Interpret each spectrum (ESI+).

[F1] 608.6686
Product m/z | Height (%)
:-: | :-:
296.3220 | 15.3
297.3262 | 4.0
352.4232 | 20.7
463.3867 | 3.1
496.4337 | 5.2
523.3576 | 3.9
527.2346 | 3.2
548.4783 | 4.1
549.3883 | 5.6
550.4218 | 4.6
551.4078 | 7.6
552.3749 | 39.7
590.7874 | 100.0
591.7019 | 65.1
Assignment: Likely inorganic or metal-containing ion. (p = 0.80). Observed at 5041 s.

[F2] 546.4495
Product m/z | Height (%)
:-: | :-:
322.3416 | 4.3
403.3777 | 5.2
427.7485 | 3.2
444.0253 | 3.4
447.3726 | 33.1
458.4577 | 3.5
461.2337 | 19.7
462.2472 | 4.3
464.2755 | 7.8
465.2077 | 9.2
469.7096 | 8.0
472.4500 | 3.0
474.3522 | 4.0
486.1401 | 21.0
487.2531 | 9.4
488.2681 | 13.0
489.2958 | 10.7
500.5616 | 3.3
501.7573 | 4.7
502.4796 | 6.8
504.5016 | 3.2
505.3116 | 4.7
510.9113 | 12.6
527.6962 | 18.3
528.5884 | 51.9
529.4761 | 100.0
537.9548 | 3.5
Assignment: Ion formula probably C34H60NO4+. A better scan would help confirm this. Some main peaks are unassigned, so the spectrum may be mixed. Observed at 5016 s.

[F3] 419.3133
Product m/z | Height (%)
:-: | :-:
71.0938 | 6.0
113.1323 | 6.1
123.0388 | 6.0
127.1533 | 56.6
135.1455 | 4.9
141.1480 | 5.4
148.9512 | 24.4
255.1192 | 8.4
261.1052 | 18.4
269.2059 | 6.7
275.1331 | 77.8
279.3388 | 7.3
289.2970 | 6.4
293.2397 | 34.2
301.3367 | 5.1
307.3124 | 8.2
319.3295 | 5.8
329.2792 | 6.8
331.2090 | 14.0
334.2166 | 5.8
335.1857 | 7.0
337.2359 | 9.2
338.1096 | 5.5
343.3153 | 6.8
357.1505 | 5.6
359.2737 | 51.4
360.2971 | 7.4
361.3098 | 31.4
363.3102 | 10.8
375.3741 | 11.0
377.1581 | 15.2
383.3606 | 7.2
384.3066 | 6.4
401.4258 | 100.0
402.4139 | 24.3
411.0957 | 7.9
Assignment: Ion formula probably C26H43O4+. A better scan would help confirm this. Some main peaks are unassigned, so the spectrum may be mixed. Observed at 5018 s.

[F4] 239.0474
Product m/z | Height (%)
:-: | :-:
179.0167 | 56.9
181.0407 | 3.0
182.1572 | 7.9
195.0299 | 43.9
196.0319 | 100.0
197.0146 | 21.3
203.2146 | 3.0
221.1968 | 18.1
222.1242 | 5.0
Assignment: Likely inorganic or metal-containing ion. A better scan would help confirm this. (p = 0.76). Observed at 5040 s.

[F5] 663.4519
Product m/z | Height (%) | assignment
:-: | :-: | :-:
439.2032 | 13.0 | C26H32O4P+
495.2656 | 100.0 | C30H40O4P+
551.3281 | 70.4 | C34H48O4P+
607.3906 | 18.1 | C38H56O4P+ (C4H8 lost)
Assignment: Tentatively Tris(2,4-di-tert-butylphenyl)phosphate, CC(C)(C)c1ccc(OP(=O)(Oc2ccc(C(C)(C)C)cc2C(C)(C)C)Oc2ccc(C(C)(C)C)cc2C(C)(C)C)c(C(C)(C)C)c1 (C42H63O4P, [M+H]+). (p = 0.54). Observed at 5030 s.
Structure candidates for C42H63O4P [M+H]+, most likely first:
- Tris(2,4-di-tert-butylphenyl)phosphate, CC(C)(C)c1ccc(OP(=O)(Oc2ccc(C(C)(C)C)cc2C(C)(C)C)Oc2ccc(C(C)(C)C)cc2C(C)(C)C)c(C(C)(C)C)c1 (0.54)
- tris(3,5-ditert-butylphenyl) phosphate, CC(C)(C)c1cc(OP(=O)(Oc2cc(C(C)(C)C)cc(C(C)(C)C)c2)Oc2cc(C(C)(C)C)cc(C(C)(C)C)c2)cc(C(C)(C)C)c1 (0.04)
- not listed (0.42)

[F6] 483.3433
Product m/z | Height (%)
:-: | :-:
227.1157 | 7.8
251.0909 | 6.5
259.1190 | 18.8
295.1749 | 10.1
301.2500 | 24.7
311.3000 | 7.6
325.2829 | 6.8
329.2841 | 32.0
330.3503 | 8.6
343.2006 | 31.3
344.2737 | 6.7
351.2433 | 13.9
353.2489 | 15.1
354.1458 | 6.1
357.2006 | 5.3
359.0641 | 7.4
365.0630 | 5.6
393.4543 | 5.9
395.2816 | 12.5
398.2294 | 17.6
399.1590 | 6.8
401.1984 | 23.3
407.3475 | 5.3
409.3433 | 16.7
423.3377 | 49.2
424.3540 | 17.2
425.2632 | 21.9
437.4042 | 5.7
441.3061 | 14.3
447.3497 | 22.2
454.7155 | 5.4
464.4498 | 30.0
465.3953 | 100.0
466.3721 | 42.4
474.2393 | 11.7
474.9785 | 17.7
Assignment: Ion formula probably C29H48NaO4+. Another ion of the same compound would help confirm this. Observed at 5035 s.

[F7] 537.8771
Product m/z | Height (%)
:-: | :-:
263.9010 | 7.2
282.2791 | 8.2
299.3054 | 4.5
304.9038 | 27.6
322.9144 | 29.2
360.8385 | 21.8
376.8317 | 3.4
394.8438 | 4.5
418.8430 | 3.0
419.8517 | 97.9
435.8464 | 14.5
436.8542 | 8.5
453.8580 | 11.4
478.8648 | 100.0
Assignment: Likely inorganic or metal-containing ion. (p = 0.80). Observed at 5019 s.

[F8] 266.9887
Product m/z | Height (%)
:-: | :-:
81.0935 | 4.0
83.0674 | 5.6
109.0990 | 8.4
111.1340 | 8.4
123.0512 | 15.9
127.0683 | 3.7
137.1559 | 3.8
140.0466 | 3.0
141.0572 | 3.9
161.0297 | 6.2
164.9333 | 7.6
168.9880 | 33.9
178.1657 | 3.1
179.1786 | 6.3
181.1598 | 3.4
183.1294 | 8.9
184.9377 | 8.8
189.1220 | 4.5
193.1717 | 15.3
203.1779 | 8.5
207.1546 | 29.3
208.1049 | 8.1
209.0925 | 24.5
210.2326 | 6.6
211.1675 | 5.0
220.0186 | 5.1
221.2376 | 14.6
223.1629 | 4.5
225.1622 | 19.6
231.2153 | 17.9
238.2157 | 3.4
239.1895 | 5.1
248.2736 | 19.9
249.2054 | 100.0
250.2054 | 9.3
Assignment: Likely inorganic or metal-containing ion. A better scan would help confirm this. (p = 0.78). Observed at 5032 s.

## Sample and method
Species: Homo sapiens
MS platform: LTQ Orbitrap Velos
Preparation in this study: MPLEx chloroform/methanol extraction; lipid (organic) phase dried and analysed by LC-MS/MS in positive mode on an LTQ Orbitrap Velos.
This injection: treatment: MERS-CoV delta4b mutant infection; material: Calu-3 2B4 cells; time: 0 hours; method: lipidomics, positive mode
Study: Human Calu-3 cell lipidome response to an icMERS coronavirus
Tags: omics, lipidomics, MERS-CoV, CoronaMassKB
